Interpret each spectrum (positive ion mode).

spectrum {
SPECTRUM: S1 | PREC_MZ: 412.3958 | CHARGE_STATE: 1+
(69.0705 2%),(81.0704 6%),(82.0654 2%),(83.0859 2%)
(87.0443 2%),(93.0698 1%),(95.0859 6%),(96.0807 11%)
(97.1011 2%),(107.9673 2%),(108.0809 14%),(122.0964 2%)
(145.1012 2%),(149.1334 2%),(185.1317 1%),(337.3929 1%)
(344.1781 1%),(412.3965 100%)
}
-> Ion formula probably C29H50N+. This scan alone may not settle the call. Estimated probability 0.70. RT = 442 s

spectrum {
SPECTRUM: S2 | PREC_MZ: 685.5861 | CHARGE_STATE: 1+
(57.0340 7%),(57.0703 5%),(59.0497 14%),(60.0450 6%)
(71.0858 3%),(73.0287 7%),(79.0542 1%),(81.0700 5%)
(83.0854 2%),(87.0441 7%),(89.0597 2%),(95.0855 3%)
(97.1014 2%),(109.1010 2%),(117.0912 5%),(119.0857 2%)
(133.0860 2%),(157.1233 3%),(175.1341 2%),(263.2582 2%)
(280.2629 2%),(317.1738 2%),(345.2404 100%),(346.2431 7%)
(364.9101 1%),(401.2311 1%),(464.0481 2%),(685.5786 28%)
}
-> Small ions: 87.0441 C4H7O2+, 73.0287 C3H5O2+, 60.0450 C2H6NO+, 59.0497 C3H7O+, 57.0703 C4H9+, 57.0340 C3H5O+. RT = 446 s

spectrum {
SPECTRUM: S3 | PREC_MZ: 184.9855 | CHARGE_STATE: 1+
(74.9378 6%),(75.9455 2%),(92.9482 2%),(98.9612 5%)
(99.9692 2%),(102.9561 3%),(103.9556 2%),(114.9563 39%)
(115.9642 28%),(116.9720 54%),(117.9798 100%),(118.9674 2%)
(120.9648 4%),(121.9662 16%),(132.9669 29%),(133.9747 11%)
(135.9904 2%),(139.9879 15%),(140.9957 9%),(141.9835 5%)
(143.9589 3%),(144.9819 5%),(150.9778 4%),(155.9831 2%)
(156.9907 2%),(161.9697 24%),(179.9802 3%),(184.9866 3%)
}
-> Reads as inorganic or metal-containing ion. Estimated probability 0.80. RT = 446 s

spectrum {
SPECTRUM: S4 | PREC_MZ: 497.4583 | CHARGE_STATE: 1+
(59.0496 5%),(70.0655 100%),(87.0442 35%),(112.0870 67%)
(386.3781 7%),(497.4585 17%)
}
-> Small ions: 112.0870 C5H10N3+, 87.0442 C4H7O2+, 70.0655 C4H8N+, 59.0496 C3H7O+. Commonly read as 70.0655 (proline immonium), though other structures fit. RT = 443 s

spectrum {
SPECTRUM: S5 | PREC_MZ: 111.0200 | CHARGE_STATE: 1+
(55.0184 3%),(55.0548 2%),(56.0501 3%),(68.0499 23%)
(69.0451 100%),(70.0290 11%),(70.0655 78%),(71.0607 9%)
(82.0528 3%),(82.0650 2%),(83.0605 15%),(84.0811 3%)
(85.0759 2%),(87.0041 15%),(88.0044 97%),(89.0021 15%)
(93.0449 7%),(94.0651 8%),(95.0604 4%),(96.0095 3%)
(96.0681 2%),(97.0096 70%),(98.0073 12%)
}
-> Not annotated. RT = 443 s

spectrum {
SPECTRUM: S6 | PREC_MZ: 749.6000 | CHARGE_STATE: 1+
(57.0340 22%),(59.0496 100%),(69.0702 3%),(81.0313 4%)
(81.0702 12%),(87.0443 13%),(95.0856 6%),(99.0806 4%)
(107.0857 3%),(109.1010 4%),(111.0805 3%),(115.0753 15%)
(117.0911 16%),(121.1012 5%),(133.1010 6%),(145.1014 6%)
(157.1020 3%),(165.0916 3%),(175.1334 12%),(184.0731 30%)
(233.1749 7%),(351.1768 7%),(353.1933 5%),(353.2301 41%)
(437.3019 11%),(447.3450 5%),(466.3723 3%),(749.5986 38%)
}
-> Small ions: 145.1014 C11H13+, 117.0911 C6H13O2+, 95.0856 C7H11+, 87.0443 C4H7O2+, 81.0702 C6H9+, 59.0496 C3H7O+, 57.0340 C3H5O+. RT = 447 s

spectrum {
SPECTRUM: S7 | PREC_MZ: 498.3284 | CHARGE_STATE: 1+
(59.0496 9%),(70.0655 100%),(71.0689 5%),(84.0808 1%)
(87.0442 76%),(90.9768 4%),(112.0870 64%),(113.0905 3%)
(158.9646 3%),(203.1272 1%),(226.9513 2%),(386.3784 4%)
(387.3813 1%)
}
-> Ion formula probably C23H48NO10+. This scan alone may not settle the call. Estimated probability 0.78. RT = 445 s

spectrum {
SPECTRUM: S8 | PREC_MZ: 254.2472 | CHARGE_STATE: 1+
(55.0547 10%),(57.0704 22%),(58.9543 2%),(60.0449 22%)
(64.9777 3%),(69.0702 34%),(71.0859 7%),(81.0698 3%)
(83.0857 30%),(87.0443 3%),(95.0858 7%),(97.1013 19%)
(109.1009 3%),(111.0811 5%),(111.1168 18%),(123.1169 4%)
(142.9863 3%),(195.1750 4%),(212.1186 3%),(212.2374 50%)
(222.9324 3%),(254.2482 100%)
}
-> Mass differences fit C2H2O to 212.2374. Likely formula C16H31NO ([M+H]+, ion C16H32NO+). Estimated probability 0.79. RT = 445 s

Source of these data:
Organism: Homo sapiens
Mass spectrometer: Q Exactive
Clinical group: healthy
Material: anal region
Method: C18 positive ESI, Q Exactive
Extract: ethanol-water (9:1)
Data set: Amerindians UrbanizationGradient
Accession: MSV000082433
